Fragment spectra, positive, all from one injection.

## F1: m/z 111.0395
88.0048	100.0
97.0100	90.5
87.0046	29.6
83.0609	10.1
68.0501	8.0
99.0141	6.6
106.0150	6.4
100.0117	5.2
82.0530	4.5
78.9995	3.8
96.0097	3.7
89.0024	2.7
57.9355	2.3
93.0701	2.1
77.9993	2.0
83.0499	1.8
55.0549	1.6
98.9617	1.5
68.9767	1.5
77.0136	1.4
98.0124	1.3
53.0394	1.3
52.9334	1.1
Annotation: Not annotated. Retention time: 6.4 min.

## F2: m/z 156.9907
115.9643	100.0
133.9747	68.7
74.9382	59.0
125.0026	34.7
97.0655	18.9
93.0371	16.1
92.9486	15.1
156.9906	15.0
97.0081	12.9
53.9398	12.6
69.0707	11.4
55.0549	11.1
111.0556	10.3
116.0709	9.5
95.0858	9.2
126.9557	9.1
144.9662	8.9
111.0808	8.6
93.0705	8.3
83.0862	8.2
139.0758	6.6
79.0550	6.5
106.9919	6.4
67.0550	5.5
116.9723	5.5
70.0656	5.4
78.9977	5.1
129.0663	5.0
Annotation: Reads as inorganic or metal-containing ion. This scan alone may not settle the call. (p = 0.78). Retention time: 6.4 min.

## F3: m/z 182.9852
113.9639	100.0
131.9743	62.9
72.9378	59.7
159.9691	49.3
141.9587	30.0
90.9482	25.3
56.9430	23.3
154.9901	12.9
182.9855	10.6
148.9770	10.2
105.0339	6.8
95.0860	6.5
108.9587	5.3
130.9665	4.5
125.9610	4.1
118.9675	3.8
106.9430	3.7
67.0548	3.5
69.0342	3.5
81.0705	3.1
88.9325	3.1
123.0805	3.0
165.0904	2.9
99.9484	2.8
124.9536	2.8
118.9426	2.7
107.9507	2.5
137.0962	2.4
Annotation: Reads as inorganic or metal-containing ion. (p = 0.80). Retention time: 6.4 min.

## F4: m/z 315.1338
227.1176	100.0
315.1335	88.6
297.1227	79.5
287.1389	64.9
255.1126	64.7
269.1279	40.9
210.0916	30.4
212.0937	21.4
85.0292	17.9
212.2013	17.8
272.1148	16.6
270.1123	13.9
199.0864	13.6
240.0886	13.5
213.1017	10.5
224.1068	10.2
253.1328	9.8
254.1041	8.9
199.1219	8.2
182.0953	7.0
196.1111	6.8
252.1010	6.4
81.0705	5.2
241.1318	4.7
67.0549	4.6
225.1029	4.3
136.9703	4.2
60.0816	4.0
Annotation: Ion C17H19N2O4+, likely [M+H]+ of C17H18N2O4; structure open. Retention time: 6.4 min.

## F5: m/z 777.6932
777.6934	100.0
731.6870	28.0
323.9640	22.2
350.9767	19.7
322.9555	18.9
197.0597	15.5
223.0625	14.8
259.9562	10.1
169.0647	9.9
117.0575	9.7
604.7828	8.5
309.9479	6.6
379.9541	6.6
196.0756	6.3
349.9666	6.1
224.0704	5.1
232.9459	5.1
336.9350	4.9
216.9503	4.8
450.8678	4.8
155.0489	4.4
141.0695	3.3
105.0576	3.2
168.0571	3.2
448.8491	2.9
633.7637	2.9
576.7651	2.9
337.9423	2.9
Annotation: The ion is C47H94NaO6+. Retention time: 6.4 min.

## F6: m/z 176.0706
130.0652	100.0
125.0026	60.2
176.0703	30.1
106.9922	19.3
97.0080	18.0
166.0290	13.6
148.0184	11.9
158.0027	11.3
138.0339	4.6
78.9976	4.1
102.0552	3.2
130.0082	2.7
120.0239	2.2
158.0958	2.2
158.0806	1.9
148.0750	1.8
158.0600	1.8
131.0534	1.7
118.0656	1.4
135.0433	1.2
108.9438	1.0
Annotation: Ion C10H10NO2+, likely [M+H]+ of C10H9NO2; structure open. Retention time: 6.4 min.

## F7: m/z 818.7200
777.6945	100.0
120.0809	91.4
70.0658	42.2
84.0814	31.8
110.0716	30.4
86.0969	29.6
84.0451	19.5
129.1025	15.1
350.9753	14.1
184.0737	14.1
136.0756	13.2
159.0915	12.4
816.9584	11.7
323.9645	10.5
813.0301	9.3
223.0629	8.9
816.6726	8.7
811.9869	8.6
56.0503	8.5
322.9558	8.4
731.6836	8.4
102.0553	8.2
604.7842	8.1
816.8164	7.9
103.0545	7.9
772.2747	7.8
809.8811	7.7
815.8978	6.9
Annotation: The ion is C49H97NNaO6+. This ion alone may not settle the call. (p = 0.97). Retention time: 6.4 min.
Peak formulas, by exact mass: m/z 56.0503 C3H6N+; m/z 70.0658 C4H8N+; m/z 84.0451 C4H6NO+; m/z 84.0814 C5H10N+; m/z 86.0969 C5H12N+; m/z 102.0553 C4H8NO2+; m/z 103.0545 C8H7+; m/z 120.0809 C8H10N+; m/z 136.0756 C8H10NO+

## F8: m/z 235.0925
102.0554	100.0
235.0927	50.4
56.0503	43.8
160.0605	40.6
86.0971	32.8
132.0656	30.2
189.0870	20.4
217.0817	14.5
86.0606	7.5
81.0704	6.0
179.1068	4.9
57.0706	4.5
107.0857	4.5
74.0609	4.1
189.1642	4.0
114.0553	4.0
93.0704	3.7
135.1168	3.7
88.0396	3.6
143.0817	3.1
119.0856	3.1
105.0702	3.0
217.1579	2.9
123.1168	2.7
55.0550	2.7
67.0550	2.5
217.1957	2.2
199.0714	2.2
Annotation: Tentatively Ethylenediaminetriacetic acid, O=C(O)CNCCN(CC(=O)O)CC(=O)O (C8H14N2O6, [M+H]+). Likely class: Carboxylic acids and derivatives. (p = 0.57). Retention time: 6.4 min.
Candidates for C8H14N2O6 [M+H]+, with the chance of each: 57% Ethylenediaminetriacetic acid, O=C(O)CNCCN(CC(=O)O)CC(=O)O; 43% not listed
Peak formulas, by exact mass: m/z 56.0503 C3H6N+; m/z 57.0706 C4H9+; m/z 74.0609 C3H8NO+; m/z 81.0704 C6H9+; m/z 86.0606 C4H8NO+; m/z 86.0971 C5H12N+; m/z 102.0554 C4H8NO2+; m/z 132.0656 C5H10NO3+; m/z 160.0605 C6H10NO4+ loss of C2H5NO2; m/z 189.0870 C7H13N2O4+ loss of CH2O2; m/z 217.0817 C8H13N2O5+ loss of H2O; m/z 235.0927 C8H15N2O6+ (precursor)

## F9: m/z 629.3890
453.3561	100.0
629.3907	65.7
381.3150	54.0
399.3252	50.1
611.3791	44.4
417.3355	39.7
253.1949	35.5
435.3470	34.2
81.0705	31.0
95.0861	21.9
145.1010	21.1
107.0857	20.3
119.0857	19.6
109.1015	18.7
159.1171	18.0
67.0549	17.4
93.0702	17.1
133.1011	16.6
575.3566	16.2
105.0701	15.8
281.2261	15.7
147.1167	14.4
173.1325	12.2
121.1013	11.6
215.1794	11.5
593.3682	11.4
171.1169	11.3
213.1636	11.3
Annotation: Ion C33H57O11+, likely [M+H]+ of C33H56O11; structure open. Retention time: 6.4 min.

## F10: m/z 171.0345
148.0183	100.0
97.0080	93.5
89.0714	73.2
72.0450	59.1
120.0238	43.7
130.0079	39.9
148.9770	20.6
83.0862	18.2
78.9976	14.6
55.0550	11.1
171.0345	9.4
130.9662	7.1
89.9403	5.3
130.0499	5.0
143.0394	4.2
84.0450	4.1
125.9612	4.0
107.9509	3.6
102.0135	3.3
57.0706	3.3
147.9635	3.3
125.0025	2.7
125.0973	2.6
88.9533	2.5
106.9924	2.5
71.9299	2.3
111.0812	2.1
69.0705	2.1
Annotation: Not annotated. Retention time: 6.4 min.

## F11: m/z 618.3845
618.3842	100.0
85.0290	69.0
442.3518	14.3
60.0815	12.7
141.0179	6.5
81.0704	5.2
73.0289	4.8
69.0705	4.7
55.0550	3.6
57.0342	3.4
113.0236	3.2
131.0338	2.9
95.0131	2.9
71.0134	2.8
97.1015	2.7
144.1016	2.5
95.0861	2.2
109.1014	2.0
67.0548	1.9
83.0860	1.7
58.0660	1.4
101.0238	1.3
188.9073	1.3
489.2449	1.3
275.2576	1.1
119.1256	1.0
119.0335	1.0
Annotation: Ion C31H56NO11+, likely [M+H]+ of C31H55NO11; structure open. Likely class: Fatty Acyls. (p = 0.84). Retention time: 6.5 min.
Peak formulas, by exact mass: m/z 55.0550 C4H7+; m/z 57.0342 C3H5O+; m/z 60.0815 C3H10N+; m/z 69.0705 C5H9+; m/z 71.0134 C3H3O2+; m/z 73.0289 C3H5O2+; m/z 81.0704 C6H9+; m/z 85.0290 C4H5O2+; m/z 95.0131 C5H3O2+; m/z 113.0236 C5H5O3+; m/z 131.0338 C5H7O4+; m/z 141.0179 C6H5O4+; m/z 618.3842 C31H56NO11+ (precursor)

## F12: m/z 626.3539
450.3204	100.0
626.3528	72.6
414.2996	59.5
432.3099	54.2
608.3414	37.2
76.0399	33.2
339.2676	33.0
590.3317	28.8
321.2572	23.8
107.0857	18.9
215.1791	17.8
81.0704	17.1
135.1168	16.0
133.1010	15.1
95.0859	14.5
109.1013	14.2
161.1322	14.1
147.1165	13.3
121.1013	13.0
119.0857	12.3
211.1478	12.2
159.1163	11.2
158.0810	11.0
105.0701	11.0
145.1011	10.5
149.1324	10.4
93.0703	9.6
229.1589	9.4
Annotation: Tentatively Glycochenodeoxycholic acid 3-glucuronide, CC(CCC(=O)NCC(=O)O)C1CCC2C3C(O)CC4CC(OC5OC(C(=O)O)C(O)C(O)C5O)CCC4(C)C3CCC12C or a related isomer (C32H51NO11, [M+H]+). Likely class: Steroids and steroid derivatives. (p = 0.52). Retention time: 6.5 min.
Candidates for C32H51NO11 [M+H]+, with the chance of each: 30% Glycochenodeoxycholic acid 3-glucuronide, CC(CCC(=O)NCC(=O)O)C1CCC2C3C(O)CC4CC(OC5OC(C(=O)O)C(O)C(O)C5O)CCC4(C)C3CCC12C; 4% CC(CCC(=O)NCC(=O)O)C1CCC2C3CCC4CC(OC5OC(C(=O)O)C(O)C(O)C5O)CCC4(C)C3CC(O)C12C (in silico); 66% not listed
Peak formulas, by exact mass: m/z 76.0399 C2H6NO2+; m/z 81.0704 C6H9+; m/z 93.0703 C7H9+; m/z 95.0859 C7H11+; m/z 105.0701 C8H9+; m/z 107.0857 C8H11+; m/z 109.1013 C8H13+; m/z 119.0857 C9H11+; m/z 121.1013 C9H13+; m/z 133.1010 C10H13+; m/z 135.1168 C10H15+; m/z 145.1011 C11H13+; m/z 147.1165 C11H15+; m/z 149.1324 C11H17+; m/z 158.0810 C7H12NO3+; m/z 161.1322 C12H17+; m/z 229.1589 C16H21O+; m/z 626.3528 C32H52NO11+ (precursor)

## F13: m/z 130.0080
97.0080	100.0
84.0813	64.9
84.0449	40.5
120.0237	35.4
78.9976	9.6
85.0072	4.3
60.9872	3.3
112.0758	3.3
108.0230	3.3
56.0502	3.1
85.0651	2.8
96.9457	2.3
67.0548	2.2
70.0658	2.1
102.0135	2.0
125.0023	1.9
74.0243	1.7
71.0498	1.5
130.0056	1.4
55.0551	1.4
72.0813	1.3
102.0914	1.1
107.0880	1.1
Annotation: Reads as aluminium adduct ion (AlC3H5NO3+). (p = 0.52). Retention time: 6.6 min.

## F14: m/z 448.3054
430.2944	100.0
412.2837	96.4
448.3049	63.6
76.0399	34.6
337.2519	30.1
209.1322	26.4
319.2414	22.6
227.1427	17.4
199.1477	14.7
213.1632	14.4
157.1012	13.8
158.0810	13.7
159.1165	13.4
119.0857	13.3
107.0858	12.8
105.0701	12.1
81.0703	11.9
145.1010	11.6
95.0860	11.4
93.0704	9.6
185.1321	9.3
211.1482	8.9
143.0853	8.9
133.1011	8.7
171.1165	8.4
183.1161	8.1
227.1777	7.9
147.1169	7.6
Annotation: The ion is C26H42NO5+. Retention time: 6.6 min.

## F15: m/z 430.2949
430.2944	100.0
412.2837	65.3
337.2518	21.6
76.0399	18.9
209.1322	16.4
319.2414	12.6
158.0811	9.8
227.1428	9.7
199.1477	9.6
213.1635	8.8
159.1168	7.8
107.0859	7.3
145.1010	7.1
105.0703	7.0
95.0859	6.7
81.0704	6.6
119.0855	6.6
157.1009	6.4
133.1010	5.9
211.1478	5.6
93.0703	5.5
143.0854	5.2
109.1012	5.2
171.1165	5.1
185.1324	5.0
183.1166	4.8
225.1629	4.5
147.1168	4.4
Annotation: The ion is C26H40NO4+. Retention time: 6.6 min.

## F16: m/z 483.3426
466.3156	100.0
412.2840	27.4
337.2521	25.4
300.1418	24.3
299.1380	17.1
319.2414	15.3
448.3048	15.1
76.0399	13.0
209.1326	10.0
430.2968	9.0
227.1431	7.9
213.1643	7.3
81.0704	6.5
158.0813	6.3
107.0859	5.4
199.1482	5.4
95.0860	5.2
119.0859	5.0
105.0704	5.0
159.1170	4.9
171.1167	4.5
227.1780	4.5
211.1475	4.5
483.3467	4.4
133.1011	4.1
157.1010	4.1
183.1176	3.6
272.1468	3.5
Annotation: The ion is C26H47N2O6+. Retention time: 6.6 min.

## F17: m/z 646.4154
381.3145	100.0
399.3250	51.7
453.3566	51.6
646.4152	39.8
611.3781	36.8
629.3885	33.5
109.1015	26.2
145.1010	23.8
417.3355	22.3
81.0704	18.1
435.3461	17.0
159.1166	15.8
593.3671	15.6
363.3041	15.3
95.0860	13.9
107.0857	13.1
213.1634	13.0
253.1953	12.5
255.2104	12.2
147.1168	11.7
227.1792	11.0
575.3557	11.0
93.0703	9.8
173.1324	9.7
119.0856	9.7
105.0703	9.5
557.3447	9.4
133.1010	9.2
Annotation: The ion is C33H60NO11+. This ion alone may not settle the call. Retention time: 6.6 min.

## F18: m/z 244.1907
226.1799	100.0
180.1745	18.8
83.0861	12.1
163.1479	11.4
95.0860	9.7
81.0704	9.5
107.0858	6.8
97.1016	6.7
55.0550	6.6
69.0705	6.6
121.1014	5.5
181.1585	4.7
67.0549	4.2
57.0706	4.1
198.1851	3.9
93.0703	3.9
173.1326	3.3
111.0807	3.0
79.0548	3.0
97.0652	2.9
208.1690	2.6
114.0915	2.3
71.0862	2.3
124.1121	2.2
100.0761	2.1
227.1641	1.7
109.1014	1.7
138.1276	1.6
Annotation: Ion C13H26NO3+, likely [M+H]+ of C13H25NO3; structure open. Retention time: 6.6 min.

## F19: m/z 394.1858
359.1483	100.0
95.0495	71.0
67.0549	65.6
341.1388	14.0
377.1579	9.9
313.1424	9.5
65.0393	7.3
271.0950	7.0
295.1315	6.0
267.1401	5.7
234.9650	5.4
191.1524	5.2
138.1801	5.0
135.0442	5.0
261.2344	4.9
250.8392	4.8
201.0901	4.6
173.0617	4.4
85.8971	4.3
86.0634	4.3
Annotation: Ion C20H28NO7+, likely [M+NH4]+ of C20H24O7; structure open. (p = 0.98). Retention time: 6.6 min.
Peak formulas, by exact mass: m/z 65.0393 C5H5+; m/z 67.0549 C5H7+; m/z 95.0495 C6H7O+; m/z 135.0442 C8H7O2+; m/z 341.1388 C20H21O5+ loss of 2 H2O + NH3

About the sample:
Organism: Homo sapiens
Study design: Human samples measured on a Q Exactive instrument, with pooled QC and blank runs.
Method: Q Exactive
Title: data grenoble-08-06-2020-blabla
